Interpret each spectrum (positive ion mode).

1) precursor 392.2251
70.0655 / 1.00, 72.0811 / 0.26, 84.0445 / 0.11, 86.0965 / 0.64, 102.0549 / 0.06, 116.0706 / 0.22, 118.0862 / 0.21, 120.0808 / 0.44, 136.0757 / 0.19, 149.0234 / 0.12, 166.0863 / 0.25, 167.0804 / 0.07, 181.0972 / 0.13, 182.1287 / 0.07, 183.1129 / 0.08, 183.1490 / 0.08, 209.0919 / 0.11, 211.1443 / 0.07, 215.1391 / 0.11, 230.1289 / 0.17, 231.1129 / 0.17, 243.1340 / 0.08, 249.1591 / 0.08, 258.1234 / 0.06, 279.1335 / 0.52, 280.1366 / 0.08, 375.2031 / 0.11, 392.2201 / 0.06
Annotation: Small ions: 118.0862 C5H12NO2+, 116.0706 C5H10NO2+, 102.0549 C4H8NO2+, 86.0965 C5H12N+, 84.0445 C4H6NO+, 72.0811 C4H10N+, 70.0655 C4H8N+. Often a marker: 86.0965 (leucine or isoleucine immonium), 70.0655 (proline immonium); isomers are possible. RT = 117 s

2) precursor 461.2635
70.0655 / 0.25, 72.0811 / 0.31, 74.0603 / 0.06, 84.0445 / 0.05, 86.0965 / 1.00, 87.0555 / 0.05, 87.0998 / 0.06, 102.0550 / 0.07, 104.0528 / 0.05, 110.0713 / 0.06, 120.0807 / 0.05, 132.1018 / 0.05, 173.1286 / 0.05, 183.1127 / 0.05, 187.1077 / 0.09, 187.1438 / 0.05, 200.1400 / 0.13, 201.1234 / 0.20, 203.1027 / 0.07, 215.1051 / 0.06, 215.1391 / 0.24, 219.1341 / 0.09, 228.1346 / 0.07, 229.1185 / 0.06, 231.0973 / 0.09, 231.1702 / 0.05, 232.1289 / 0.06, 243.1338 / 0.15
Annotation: Small ions: 102.0550 C4H8NO2+, 87.0555 C3H7N2O+, 86.0965 C5H12N+, 84.0445 C4H6NO+, 74.0603 C3H8NO+, 72.0811 C4H10N+, 70.0655 C4H8N+. Often a marker: 86.0965 (leucine or isoleucine immonium), 70.0655 (proline immonium); isomers are possible. RT = 117 s

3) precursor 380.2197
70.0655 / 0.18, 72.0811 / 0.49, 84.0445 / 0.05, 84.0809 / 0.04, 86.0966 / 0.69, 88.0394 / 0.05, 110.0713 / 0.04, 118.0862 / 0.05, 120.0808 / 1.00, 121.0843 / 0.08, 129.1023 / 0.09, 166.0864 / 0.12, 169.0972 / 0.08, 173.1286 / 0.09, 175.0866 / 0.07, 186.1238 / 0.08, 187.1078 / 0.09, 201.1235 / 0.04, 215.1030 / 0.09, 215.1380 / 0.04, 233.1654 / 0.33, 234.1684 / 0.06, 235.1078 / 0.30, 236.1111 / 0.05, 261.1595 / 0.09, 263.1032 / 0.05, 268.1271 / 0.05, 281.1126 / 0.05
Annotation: Tentatively Leu-Thr-Phe, CC(C)CC(N)C(=O)NC(C(=O)NC(Cc1ccccc1)C(=O)O)C(C)O or a related isomer (C19H29N3O5, [M+H]+). RT = 123 s.
Peak formulas, by exact mass: m/z 70.0655 C4H8N+; m/z 72.0811 C4H10N+; m/z 84.0445 C4H6NO+; m/z 84.0809 C5H10N+; m/z 86.0966 C5H12N+; m/z 88.0394 C3H6NO2+; m/z 110.0713 C5H8N3+; m/z 118.0862 C5H12NO2+; m/z 129.1023 C6H13N2O+; m/z 166.0864 C9H12NO2+; m/z 169.0972 C8H13N2O2+; m/z 173.1286 C8H17N2O2+; m/z 175.0866 C10H11N2O+; m/z 186.1238 C8H16N3O2+ (loss of C11H14O3); m/z 187.1078 C8H15N2O3+ (loss of C11H15NO2); m/z 201.1235 C9H17N2O3+ (loss of C10H13NO2); m/z 215.1030 C9H15N2O4+ (loss of C10H15NO); m/z 215.1380 C10H19N2O3+ (loss of C9H11NO2); m/z 233.1654 C14H21N2O+ (loss of C5H9NO4); m/z 235.1078 C12H15N2O3+ (loss of C7H15NO2); m/z 261.1595 C15H21N2O2+ (loss of C4H9NO3); m/z 263.1032 C13H15N2O4+ (loss of C6H15NO); m/z 281.1126 C13H17N2O5+ (loss of C6H13N)

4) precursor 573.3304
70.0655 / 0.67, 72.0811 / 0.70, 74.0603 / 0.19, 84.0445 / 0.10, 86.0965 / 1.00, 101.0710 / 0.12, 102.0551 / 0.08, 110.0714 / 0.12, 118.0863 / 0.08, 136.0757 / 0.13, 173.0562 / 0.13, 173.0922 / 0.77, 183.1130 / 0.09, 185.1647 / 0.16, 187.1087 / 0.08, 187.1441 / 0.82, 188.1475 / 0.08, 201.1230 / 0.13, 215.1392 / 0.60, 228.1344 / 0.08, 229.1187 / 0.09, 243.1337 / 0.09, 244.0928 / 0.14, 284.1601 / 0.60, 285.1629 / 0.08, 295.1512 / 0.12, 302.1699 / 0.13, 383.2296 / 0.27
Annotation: Best ion formula, uncertain: C30H45N4O7+. This ion alone may not settle the call. RT = 123 s.
Peak formulas, by exact mass: m/z 70.0655 C4H8N+; m/z 72.0811 C4H10N+; m/z 74.0603 C3H8NO+; m/z 84.0445 C4H6NO+; m/z 86.0965 C5H12N+; m/z 101.0710 C4H9N2O+; m/z 102.0551 C4H8NO2+; m/z 110.0714 C5H8N3+; m/z 118.0863 C5H12NO2+; m/z 136.0757 C8H10NO+; m/z 173.0562 C6H9N2O4+; m/z 173.0922 C7H13N2O3+; m/z 183.1130 C9H15N2O2+; m/z 185.1647 C10H21N2O+; m/z 187.1087 C8H15N2O3+; m/z 187.1441 C9H19N2O2+; m/z 201.1230 C9H17N2O3+; m/z 215.1392 C10H19N2O3+; m/z 228.1344 C10H18N3O3+; m/z 229.1187 C10H17N2O4+; m/z 243.1337 C11H19N2O4+; m/z 244.0928 C9H14N3O5+; m/z 284.1601 C13H22N3O4+; m/z 295.1512 C11H23N2O7+; m/z 302.1699 C13H24N3O5+; m/z 383.2296 C18H31N4O5+ (loss of C12H14O2)

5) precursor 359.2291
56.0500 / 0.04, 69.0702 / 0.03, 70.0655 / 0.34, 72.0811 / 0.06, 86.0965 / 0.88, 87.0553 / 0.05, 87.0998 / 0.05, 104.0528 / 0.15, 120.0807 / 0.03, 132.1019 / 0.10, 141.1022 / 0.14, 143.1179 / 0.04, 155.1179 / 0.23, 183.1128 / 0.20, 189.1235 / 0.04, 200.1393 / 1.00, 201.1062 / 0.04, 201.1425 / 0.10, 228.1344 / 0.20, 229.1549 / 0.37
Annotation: Tentatively Asn-Leu-Ile, CCC(C)C(NC(=O)C(CC(C)C)NC(=O)C(N)CC(N)=O)C(=O)O or a related isomer (C16H30N4O5, [M+H]+). Likely class: Polypeptides. RT = 124 s.
Peak formulas, by exact mass: m/z 70.0655 C4H8N+; m/z 72.0811 C4H10N+; m/z 86.0965 C5H12N+; m/z 87.0553 C3H7N2O+; m/z 132.1019 C6H14NO2+; m/z 141.1022 C7H13N2O+; m/z 143.1179 C7H15N2O+; m/z 155.1179 C8H15N2O+; m/z 183.1128 C9H15N2O2+ (loss of C7H16N2O3); m/z 200.1393 C9H18N3O2+ (loss of C7H13NO3); m/z 228.1344 C10H18N3O3+ (loss of C6H13NO2); m/z 229.1549 C11H21N2O3+ (loss of C5H10N2O2)

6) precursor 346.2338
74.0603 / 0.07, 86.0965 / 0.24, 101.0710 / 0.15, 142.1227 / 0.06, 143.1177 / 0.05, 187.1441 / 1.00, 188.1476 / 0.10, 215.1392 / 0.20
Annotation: Tentatively Thr-Leu-Ile, CCC(C)C(NC(=O)C(CC(C)C)NC(=O)C(N)C(C)O)C(=O)O or a related isomer (C16H31N3O5, [M+H]+). Likely class: Polypeptides. RT = 124 s.
Peak formulas, by exact mass: m/z 74.0603 C3H8NO+; m/z 86.0965 C5H12N+; m/z 101.0710 C4H9N2O+; m/z 142.1227 C8H16NO+; m/z 143.1177 C7H15N2O+; m/z 187.1441 C9H19N2O2+ (loss of C7H13NO3); m/z 215.1392 C10H19N2O3+ (loss of C6H13NO2)
Possible structures for C16H31N3O5 [M+H]+ (probability): Thr-Ile-Ile, CCC(C)C(NC(=O)C(NC(=O)C(N)C(C)O)C(C)CC)C(=O)O (0.13); Thr-Ile-Leu, CCC(C)C(NC(=O)C(N)C(C)O)C(=O)NC(CC(C)C)C(=O)O (0.07); Thr-Leu-Ile, CCC(C)C(NC(=O)C(CC(C)C)NC(=O)C(N)C(C)O)C(=O)O (0.05); other (0.75)

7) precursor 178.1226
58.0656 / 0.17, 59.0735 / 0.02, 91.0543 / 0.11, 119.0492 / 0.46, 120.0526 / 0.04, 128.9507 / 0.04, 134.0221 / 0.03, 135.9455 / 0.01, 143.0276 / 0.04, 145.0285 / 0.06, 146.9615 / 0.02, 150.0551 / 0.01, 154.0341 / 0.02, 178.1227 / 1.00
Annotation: [M]+ of C11H16NO, probably trimethyl(phenacyl)azanium, C[N+](C)(C)CC(=O)c1ccccc1. A better scan would help confirm this. RT = 125 s.
Peak formulas, by exact mass: m/z 58.0656 C3H8N+ dimethyliminium; m/z 91.0543 C7H7+ (loss of C4H9NO); m/z 119.0492 C8H7O+ (*CC(=O)c1ccccc1); m/z 178.1227 precursor
Possible structures for C11H16NO [M]+ (probability): trimethyl(phenacyl)azanium, C[N+](C)(C)CC(=O)c1ccccc1 (0.72); other (0.28)

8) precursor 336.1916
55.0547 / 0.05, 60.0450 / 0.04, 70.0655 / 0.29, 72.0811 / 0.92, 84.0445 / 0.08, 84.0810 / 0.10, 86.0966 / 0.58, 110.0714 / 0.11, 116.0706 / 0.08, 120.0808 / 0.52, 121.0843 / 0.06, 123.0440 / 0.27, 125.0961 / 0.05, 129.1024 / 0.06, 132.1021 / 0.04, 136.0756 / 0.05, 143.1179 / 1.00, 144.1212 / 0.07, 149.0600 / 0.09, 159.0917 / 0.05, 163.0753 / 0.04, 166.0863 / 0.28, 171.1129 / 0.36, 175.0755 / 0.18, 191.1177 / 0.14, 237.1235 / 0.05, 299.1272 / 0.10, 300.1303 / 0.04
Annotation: Tentatively Ala-Val-Phe, CC(N)C(=O)NC(C(=O)NC(Cc1ccccc1)C(=O)O)C(C)C or a related isomer (C17H25N3O4, [M+H]+). Likely class: Polypeptides. RT = 125 s.
Peak formulas, by exact mass: m/z 55.0547 C4H7+; m/z 60.0450 C2H6NO+; m/z 70.0655 C4H8N+; m/z 72.0811 C4H10N+; m/z 84.0445 C4H6NO+; m/z 84.0810 C5H10N+; m/z 86.0966 C5H12N+; m/z 110.0714 C5H8N3+; m/z 116.0706 C5H10NO2+; m/z 123.0440 C7H7O2+; m/z 125.0961 C8H13O+; m/z 129.1024 C6H13N2O+; m/z 132.1021 C6H14NO2+; m/z 136.0756 C8H10NO+; m/z 143.1179 C7H15N2O+ (loss of C10H11NO3); m/z 149.0600 C9H9O2+ (loss of C8H17N3O2); m/z 159.0917 C10H11N2+ (loss of C7H15NO4); m/z 166.0863 C9H12NO2+ (loss of C8H14N2O2); m/z 171.1129 C8H15N2O2+ (loss of C9H11NO2); m/z 175.0755 C11H11O2+ (loss of C6H15N3O2); m/z 191.1177 C11H15N2O+ (loss of C6H11NO3); m/z 237.1235 C12H17N2O3+ (loss of C5H9NO)
Possible structures for C17H25N3O4 [M+H]+ (probability): Ala-Val-Phe, CC(N)C(=O)NC(C(=O)NC(Cc1ccccc1)C(=O)O)C(C)C (0.25); Val-Ala-Phe, CC(NC(=O)C(N)C(C)C)C(=O)NC(Cc1ccccc1)C(=O)O (0.07); other (0.68)

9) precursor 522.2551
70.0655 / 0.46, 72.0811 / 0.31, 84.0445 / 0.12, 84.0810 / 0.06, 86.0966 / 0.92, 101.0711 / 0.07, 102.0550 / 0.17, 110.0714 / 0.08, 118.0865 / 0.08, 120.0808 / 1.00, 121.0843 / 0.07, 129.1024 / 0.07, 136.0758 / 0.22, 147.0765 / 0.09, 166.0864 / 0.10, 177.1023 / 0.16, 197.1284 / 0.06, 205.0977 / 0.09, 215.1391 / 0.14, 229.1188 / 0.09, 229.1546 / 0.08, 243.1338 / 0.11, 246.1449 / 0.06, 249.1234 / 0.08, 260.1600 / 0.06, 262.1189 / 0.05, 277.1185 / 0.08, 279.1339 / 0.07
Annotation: Best ion formula, uncertain: C24H36N5O8+. RT = 128 s.
Peak formulas, by exact mass: m/z 70.0655 C4H8N+; m/z 72.0811 C4H10N+; m/z 84.0445 C4H6NO+; m/z 84.0810 C5H10N+; m/z 86.0966 C5H12N+; m/z 101.0711 C4H9N2O+; m/z 102.0550 C4H8NO2+; m/z 110.0714 C5H8N3+; m/z 118.0865 C5H12NO2+; m/z 129.1024 C6H13N2O+; m/z 136.0758 C8H10NO+; m/z 147.0765 C5H11N2O3+; m/z 166.0864 C9H12NO2+; m/z 177.1023 C10H13N2O+; m/z 197.1284 C10H17N2O2+; m/z 205.0977 C11H13N2O2+; m/z 215.1391 C10H19N2O3+; m/z 229.1188 C10H17N2O4+; m/z 229.1546 C11H21N2O3+; m/z 243.1338 C11H19N2O4+; m/z 246.1449 C10H20N3O4+; m/z 249.1234 C13H17N2O3+; m/z 260.1600 C11H22N3O4+; m/z 262.1189 C13H16N3O3+; m/z 277.1185 C14H17N2O4+; m/z 279.1339 C14H19N2O4+

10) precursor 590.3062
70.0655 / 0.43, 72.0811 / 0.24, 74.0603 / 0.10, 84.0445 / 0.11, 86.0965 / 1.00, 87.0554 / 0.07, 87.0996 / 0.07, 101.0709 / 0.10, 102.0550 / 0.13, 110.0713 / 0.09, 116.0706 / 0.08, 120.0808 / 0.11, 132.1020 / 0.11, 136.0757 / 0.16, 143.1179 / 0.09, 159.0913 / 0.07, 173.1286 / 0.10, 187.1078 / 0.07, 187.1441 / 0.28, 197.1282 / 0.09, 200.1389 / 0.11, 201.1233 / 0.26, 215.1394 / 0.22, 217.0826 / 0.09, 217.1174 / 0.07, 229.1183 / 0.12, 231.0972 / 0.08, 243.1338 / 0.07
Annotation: Small ions: 159.0913 C10H11N2+, 116.0706 C5H10NO2+, 102.0550 C4H8NO2+, 101.0709 C4H9N2O+, 87.0554 C3H7N2O+, 86.0965 C5H12N+, 84.0445 C4H6NO+, 74.0603 C3H8NO+, 72.0811 C4H10N+, 70.0655 C4H8N+. Often a marker: 86.0965 (leucine or isoleucine immonium), 70.0655 (proline immonium); isomers are possible. RT = 133 s

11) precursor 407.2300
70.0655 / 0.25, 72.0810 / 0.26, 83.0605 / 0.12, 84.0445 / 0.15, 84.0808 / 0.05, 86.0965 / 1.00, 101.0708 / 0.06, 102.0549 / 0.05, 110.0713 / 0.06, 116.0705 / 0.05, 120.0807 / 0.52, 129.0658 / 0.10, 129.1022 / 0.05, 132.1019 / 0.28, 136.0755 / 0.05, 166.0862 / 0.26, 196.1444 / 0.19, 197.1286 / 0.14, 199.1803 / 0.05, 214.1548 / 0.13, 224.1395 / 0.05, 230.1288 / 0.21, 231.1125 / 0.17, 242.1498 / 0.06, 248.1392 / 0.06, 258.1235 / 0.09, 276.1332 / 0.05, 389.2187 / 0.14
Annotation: Tentatively Gln-Leu-Phe, CC(C)CC(NC(=O)C(N)CCC(N)=O)C(=O)NC(Cc1ccccc1)C(=O)O or a related isomer (C20H30N4O5, [M+H]+). Likely class: Polypeptides. RT = 139 s.
Peak formulas, by exact mass: m/z 70.0655 C4H8N+; m/z 72.0810 C4H10N+; m/z 83.0605 C4H7N2+; m/z 84.0445 C4H6NO+; m/z 84.0808 C5H10N+; m/z 86.0965 C5H12N+; m/z 101.0708 C4H9N2O+; m/z 102.0549 C4H8NO2+; m/z 110.0713 C5H8N3+; m/z 116.0705 C5H10NO2+; m/z 129.0658 C5H9N2O2+; m/z 129.1022 C6H13N2O+; m/z 132.1019 C6H14NO2+; m/z 136.0755 C8H10NO+; m/z 166.0862 C9H12NO2+; m/z 196.1444 C10H18N3O+; m/z 197.1286 C10H17N2O2+; m/z 199.1803 C11H23N2O+; m/z 214.1548 C10H20N3O2+ (loss of C10H11NO3); m/z 224.1395 C11H18N3O2+ (loss of C9H13NO3); m/z 230.1288 C13H16N3O+ (loss of C7H15NO4); m/z 231.1125 C13H15N2O2+ (loss of C7H16N2O3); m/z 242.1498 C11H20N3O3+ (loss of C9H11NO2); m/z 248.1392 C13H18N3O2+ (loss of C7H13NO3); m/z 258.1235 C14H16N3O2+ (loss of C6H15NO3); m/z 276.1332 C14H18N3O3+ (loss of C6H13NO2); m/z 389.2187 C20H29N4O4+ (loss of H2O)
Possible structures for C20H30N4O5 [M+H]+ (probability): Gln-Leu-Phe, CC(C)CC(NC(=O)C(N)CCC(N)=O)C(=O)NC(Cc1ccccc1)C(=O)O (0.22); Gln-Ile-Phe, CCC(C)C(NC(=O)C(N)CCC(N)=O)C(=O)NC(Cc1ccccc1)C(=O)O (0.07); other (0.71)

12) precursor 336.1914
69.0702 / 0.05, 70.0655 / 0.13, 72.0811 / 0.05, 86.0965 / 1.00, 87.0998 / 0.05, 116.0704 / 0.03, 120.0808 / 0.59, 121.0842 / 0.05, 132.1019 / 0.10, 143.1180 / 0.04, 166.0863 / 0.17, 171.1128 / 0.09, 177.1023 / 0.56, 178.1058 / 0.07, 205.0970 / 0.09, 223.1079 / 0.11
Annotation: Tentatively Ile-Gly-Phe, CCC(C)C(N)C(=O)NCC(=O)NC(Cc1ccccc1)C(=O)O or a related isomer (C17H25N3O4, [M+H]+). Likely class: Polypeptides. RT = 140 s.
Peak formulas, by exact mass: m/z 69.0702 C5H9+; m/z 70.0655 C4H8N+; m/z 72.0811 C4H10N+; m/z 86.0965 C5H12N+; m/z 132.1019 C6H14NO2+; m/z 166.0863 C9H12NO2+ (loss of C8H14N2O2); m/z 171.1128 C8H15N2O2+ (loss of C9H11NO2); m/z 177.1023 C10H13N2O+ (loss of C7H13NO3); m/z 205.0970 C11H13N2O2+ (loss of C6H13NO2); m/z 223.1079 C11H15N2O3+ (loss of C6H11NO)
Possible structures for C17H25N3O4 [M+H]+ (probability): Ile-Gly-Phe, CCC(C)C(N)C(=O)NCC(=O)NC(Cc1ccccc1)C(=O)O (0.59); Leu-Gly-Phe, CC(C)CC(N)C(=O)NCC(=O)NC(Cc1ccccc1)C(=O)O (0.15); other (0.26)

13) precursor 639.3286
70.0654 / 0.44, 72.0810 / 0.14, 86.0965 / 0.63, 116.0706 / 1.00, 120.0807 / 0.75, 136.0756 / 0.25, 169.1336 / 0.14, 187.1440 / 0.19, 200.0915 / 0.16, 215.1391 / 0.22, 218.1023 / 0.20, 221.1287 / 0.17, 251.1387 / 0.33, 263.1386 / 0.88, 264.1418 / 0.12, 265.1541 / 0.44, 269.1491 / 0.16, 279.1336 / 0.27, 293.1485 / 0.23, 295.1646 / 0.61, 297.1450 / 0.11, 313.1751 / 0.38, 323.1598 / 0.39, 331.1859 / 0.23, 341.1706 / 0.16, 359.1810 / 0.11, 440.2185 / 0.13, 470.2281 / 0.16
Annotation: Small ions: 116.0706 C5H10NO2+, 86.0965 C5H12N+, 72.0810 C4H10N+, 70.0654 C4H8N+. Often a marker: 86.0965 (leucine or isoleucine immonium), 70.0654 (proline immonium); isomers are possible. RT = 146 s

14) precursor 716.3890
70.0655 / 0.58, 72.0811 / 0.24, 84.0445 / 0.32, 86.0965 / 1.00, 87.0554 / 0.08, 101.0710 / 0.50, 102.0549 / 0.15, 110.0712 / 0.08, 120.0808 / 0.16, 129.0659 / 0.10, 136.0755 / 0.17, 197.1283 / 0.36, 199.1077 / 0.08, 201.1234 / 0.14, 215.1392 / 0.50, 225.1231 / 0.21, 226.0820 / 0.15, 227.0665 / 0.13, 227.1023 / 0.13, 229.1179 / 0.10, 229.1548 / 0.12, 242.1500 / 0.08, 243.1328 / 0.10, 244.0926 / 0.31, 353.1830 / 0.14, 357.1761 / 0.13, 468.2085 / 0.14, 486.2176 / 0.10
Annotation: Small ions: 129.0659 C5H9N2O2+, 102.0549 C4H8NO2+, 101.0710 C4H9N2O+, 87.0554 C3H7N2O+, 86.0965 C5H12N+, 84.0445 C4H6NO+, 72.0811 C4H10N+, 70.0655 C4H8N+. Often a marker: 86.0965 (leucine or isoleucine immonium), 84.0445 (glutamate or glutamine fragment), 70.0655 (proline immonium); isomers are possible. RT = 149 s

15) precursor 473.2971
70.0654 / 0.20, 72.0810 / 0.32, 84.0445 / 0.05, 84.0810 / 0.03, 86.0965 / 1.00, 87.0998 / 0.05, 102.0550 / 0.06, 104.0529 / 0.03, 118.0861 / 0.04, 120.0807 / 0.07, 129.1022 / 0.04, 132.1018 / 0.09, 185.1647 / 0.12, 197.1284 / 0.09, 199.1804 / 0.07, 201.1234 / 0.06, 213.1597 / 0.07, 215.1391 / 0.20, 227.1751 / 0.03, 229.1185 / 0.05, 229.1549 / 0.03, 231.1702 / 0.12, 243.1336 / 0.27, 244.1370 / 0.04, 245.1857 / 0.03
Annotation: Best ion formula, uncertain: C22H41N4O7+. RT = 155 s.
Peak formulas, by exact mass: m/z 70.0654 C4H8N+; m/z 72.0810 C4H10N+; m/z 84.0445 C4H6NO+; m/z 86.0965 C5H12N+; m/z 102.0550 C4H8NO2+; m/z 132.1018 C6H14NO2+; m/z 185.1647 C10H21N2O+; m/z 197.1284 C10H17N2O2+; m/z 199.1804 C11H23N2O+; m/z 201.1234 C9H17N2O3+; m/z 213.1597 C11H21N2O2+; m/z 215.1391 C10H19N2O3+; m/z 229.1185 C10H17N2O4+; m/z 231.1702 C11H23N2O3+; m/z 243.1336 C11H19N2O4+

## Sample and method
Source: Mus musculus
MS platform: Q Exactive
Preparation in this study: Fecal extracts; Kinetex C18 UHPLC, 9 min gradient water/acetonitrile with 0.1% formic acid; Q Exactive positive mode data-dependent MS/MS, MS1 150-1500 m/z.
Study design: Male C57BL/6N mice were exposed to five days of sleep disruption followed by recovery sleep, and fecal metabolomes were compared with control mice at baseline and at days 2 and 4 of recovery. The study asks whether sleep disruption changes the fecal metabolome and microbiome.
Strain: C57BL/6N
Material: feces
Method: C18 UHPLC, Q Exactive, positive mode
Study: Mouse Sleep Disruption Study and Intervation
Keywords: Sleep Disruption
MassIVE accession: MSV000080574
